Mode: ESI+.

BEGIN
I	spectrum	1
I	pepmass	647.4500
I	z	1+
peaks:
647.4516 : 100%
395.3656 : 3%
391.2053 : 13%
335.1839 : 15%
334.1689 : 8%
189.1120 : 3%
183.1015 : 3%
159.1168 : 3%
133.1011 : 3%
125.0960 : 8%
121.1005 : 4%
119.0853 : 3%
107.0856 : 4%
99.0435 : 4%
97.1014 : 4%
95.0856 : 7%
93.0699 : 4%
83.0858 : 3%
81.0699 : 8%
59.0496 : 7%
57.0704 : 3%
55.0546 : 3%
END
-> C36H64NaO8+; most likely C36H64O8 as [M+Na]+. No structure assigned. A better scan would help confirm this. Estimated probability 0.87. Retention 6.9 min.

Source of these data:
Sample origin: Homo sapiens
Acquired on: Q Exactive
This injection: extract: ethanol-water (9:1); method: C18 positive ESI, Q Exactive; clinical group: healthy; material: nasal cavity
Study: Amerindians UrbanizationGradient
